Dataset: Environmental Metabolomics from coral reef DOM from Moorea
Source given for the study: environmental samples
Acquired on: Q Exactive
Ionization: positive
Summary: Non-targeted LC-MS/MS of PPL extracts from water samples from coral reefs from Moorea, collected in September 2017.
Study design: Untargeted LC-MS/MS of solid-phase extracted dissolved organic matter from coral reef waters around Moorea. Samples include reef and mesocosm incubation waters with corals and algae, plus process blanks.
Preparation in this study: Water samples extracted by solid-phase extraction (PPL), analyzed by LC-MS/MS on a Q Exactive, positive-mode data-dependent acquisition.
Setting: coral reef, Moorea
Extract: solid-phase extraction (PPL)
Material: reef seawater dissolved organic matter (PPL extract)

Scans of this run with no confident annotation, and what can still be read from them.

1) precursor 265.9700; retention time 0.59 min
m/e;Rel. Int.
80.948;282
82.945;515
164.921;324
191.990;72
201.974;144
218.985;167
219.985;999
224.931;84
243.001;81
Reads as inorganic or metal-containing ion.

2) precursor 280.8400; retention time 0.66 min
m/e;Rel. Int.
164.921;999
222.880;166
Reads as inorganic or metal-containing ion.

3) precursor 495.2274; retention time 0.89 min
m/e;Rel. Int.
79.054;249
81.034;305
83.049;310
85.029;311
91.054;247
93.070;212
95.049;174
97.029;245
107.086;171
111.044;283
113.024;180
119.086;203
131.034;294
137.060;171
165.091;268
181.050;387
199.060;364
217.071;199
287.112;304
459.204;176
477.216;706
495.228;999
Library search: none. Ranked ion formulas (unconfirmed): C23H35N4O6S+ (96% of fragment height); C22H39O10S+ (95% of fragment height). Neutral losses: H2O to 477.216. By mass alone: 137.060 C8H9O2+, 131.034 C5H7O4+, 119.086 C9H11+, 113.024 C5H5O3+, 111.044 C6H7O2+, 107.086 C8H11+, 97.029 C5H5O2+, 95.049 C6H7O+, 93.070 C7H9+, 91.054 C7H7+, 85.029 C4H5O2+, 83.049 C5H7O+, 81.034 C5H5O+, 79.054 C6H7+.

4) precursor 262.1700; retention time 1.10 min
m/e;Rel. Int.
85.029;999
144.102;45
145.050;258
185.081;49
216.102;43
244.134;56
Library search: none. No formula scored well.

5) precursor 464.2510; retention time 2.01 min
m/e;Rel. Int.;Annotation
98.060;91;C5H8NO+
116.070;86;C5H10NO2+
126.055;132;C6H8NO2+
127.087;701;C6H11N2O+
155.082;999;C7H11N2O2+
167.118;42;C9H15N2O+
195.113;151;C10H15N2O2+
213.124;630;C10H17N2O3+
252.135;336;C12H18N3O3+
310.176;925;C15H24N3O4+
349.188;105;
447.142;46;
Likely NCC(=O)N1CCCC1C(=O)N1CCCC1C(=O)N1CCCC1C(=O)N1CCCC1C(=O)O or a close isomer (C22H33N5O6, [M+H]+). Class: Polypeptides.
Structure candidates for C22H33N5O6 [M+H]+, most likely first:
- NCC(=O)N1CCCC1C(=O)N1CCCC1C(=O)N1CCCC1C(=O)N1CCCC1C(=O)O 73%
- something else 27%

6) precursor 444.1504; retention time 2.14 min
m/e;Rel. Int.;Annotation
105.070;339;C8H9+
111.044;212;C6H7O2+
122.097;301;
227.106;284;C15H15O2+
257.082;232;
271.095;188;
283.097;204;C17H15O4+
299.091;378;C17H15O5+
301.110;285;
317.102;264;C17H17O6+
327.087;230;C18H15O6+
345.097;598;C18H17O7+ (loss of CH9NO4)
363.070;196;
363.109;693;
373.091;505;
381.122;274;
391.102;704;C19H19O9+ (loss of 2 H2O + NH3)
391.142;218;
409.084;175;
409.116;999;
427.125;339;C19H23O11+ (loss of NH3)
444.150;429;precursor
Composition C19H26NO11+; not identified further.

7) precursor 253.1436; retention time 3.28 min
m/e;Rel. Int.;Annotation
79.055;178;C6H7+
83.049;364;C5H7O+
89.060;785;
91.054;204;C7H7+
93.070;263;C7H9+
95.049;223;C6H7O+
103.076;999;C5H11O2+
105.070;256;C8H9+
109.065;187;C7H9O+
119.086;248;C9H11+
121.065;304;C8H9O+
131.086;169;C10H11+
133.065;178;C9H9O+
133.086;317;
145.101;163;C11H13+
147.081;315;C10H11O+
147.102;187;C7H15O3+
161.072;321;
161.096;373;C11H13O+ (loss of C3H8O3)
189.090;193;
217.121;227;
235.145;248;
Ion formula probably C14H21O4+.

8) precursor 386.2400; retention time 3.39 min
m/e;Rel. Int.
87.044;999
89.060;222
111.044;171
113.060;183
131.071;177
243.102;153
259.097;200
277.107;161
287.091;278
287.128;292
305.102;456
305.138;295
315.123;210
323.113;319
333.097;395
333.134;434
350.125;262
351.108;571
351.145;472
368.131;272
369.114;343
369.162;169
Ion C16H36NO9+, likely [M+NH4]+ of C16H32O9; structure open. Some main peaks are unassigned, so the spectrum may be mixed.
